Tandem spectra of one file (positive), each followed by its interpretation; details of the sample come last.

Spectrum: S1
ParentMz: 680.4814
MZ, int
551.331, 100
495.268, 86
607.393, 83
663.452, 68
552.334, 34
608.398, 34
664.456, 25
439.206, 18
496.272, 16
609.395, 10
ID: Best ion formula, uncertain: C42H67NO4P+. Likely class: Organic phosphoric acids and derivatives. It comes off at 710 s.
Peak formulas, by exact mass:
  495.268: C30H40O4P+
  607.393: C38H56O4P+ loss of C4H11N
  663.452: C42H64O4P+ loss of NH3

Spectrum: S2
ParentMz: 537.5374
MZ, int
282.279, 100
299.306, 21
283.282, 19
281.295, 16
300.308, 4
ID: Tentatively N-[2-(hexadecanoylamino)ethyl]hexadecanamide, CCCCCCCCCCCCCCCC(=O)NCCNC(=O)CCCCCCCCCCCCCCC or a related isomer (C34H68N2O2, [M+H]+). Likely class: Fatty Acyls. It comes off at 719 s.
Possible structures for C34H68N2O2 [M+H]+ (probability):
  N-[2-(hexadecanoylamino)ethyl]hexadecanamide, CCCCCCCCCCCCCCCC(=O)NCCNC(=O)CCCCCCCCCCCCCCC: 0.68
  not listed: 0.32
Peak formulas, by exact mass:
  281.295: C18H37N2+
  282.279: C18H36NO+
  299.306: C18H39N2O+

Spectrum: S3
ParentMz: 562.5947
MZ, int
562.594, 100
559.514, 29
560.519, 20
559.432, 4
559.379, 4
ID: Reads as inorganic or metal-containing ion. It comes off at 740 s.

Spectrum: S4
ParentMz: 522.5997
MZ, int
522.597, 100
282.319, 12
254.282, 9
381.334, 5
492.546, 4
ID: Composition C36H76N+; not identified further. This scan alone may not settle the call. It comes off at 744 s.

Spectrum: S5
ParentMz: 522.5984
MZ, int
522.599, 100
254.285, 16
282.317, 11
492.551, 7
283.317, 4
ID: Best ion formula, uncertain: C36H76N+. This scan alone may not settle the call. It comes off at 775 s.

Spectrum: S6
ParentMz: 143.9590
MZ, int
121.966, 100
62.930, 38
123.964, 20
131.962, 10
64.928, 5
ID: Reads as inorganic or metal-containing ion. It comes off at 778 s.

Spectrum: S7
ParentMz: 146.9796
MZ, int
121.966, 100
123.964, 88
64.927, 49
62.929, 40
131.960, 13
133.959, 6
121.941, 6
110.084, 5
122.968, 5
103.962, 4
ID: Reads as inorganic or metal-containing ion. It comes off at 786 s.

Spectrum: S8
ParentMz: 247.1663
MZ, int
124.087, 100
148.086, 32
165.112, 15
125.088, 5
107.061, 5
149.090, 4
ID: Best ion formula, uncertain: C12H19N6+. It comes off at 786 s.
Peak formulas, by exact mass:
  124.087: C6H10N3+
  148.086: C8H10N3+ loss of C4H9N3

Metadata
Mass spectrometer: maXis
Method: C18 RP-UHPLC, positive polarity, maXis Impact
Run type: blank
Project: GFOP - Food - Plate9 complex
